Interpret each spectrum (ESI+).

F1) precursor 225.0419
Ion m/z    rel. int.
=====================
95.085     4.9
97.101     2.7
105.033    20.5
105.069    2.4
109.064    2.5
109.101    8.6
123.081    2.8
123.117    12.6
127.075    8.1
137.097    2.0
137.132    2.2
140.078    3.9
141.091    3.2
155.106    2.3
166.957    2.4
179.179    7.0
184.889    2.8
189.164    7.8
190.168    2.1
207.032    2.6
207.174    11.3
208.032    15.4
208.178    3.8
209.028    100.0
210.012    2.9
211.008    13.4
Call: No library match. No formula scored well. Elutes at 12.3 min.

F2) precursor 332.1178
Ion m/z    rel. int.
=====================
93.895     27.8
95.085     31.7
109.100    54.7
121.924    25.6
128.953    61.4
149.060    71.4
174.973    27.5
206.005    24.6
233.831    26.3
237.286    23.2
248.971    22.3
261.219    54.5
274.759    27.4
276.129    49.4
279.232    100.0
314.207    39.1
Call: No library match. No formula scored well. By mass alone: 109.100 C8H13+, 95.085 C7H11+. Elutes at 12.3 min.

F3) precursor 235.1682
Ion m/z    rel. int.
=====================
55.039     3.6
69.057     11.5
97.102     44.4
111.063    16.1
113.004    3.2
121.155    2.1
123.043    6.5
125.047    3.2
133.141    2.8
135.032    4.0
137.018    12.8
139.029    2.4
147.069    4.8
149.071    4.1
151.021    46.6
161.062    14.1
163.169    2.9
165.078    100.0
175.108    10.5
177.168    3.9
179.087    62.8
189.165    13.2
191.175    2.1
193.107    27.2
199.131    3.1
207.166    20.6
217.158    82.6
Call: Tentative composition C15H23O2+. Some main peaks are unassigned, so the spectrum may be mixed. Elutes at 12.4 min.

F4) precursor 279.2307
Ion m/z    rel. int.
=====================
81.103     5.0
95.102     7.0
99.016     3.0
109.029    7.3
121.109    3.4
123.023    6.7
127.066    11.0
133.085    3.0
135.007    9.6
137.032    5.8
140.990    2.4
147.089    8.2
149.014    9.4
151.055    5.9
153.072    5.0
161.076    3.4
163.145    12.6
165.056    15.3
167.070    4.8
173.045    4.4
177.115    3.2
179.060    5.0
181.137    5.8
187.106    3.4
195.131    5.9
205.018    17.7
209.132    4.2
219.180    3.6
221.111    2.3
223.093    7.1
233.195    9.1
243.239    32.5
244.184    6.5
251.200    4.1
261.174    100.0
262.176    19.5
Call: The ion is C18H31O2+. A better scan would help confirm this. Some main peaks are unassigned, so the spectrum may be mixed. Elutes at 12.6 min.

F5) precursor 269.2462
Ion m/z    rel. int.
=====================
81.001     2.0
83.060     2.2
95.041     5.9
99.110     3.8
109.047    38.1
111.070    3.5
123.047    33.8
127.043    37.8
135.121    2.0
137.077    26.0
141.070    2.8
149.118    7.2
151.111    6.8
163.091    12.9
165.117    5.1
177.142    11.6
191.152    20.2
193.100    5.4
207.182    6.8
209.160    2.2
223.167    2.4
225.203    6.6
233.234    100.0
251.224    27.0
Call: The ion is C17H33O2+. A better scan would help confirm this. Some main peaks are unassigned, so the spectrum may be mixed. Elutes at 13.0 min.

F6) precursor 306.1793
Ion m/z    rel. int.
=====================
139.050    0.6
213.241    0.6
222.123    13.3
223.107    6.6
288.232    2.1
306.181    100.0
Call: Likely formula C16H23N3O3 ([M+H]+, ion C16H24N3O3+). Estimated probability 0.75. Elutes at 13.4 min.
Fragment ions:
- 139.050 C6H7N2O2+
- 222.123 C11H16N3O2+
- 223.107 C11H15N2O3+
- 306.181 C16H24N3O3+ precursor

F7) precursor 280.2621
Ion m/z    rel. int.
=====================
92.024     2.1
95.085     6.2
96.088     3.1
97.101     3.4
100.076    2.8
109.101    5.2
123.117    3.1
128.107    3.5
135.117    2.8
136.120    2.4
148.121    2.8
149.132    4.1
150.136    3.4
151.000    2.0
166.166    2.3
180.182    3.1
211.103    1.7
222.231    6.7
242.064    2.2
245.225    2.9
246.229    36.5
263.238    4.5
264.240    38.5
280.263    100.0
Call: The ion is C18H34NO+. A better scan would help confirm this. Elutes at 13.5 min.

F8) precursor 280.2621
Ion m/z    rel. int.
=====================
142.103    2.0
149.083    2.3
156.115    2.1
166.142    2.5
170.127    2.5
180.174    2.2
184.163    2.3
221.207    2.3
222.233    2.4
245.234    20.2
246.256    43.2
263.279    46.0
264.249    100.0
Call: The ion is C18H34NO+. A better scan would help confirm this. Some main peaks are unassigned, so the spectrum may be mixed. Elutes at 13.5 min.

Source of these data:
Sample origin: Homo sapiens
Instrument: LTQ Orbitrap Velos
This injection: time: 24 hours; method: lipidomics, positive mode; treatment: mock infection; material: Calu-3 2B4 cells
Dataset: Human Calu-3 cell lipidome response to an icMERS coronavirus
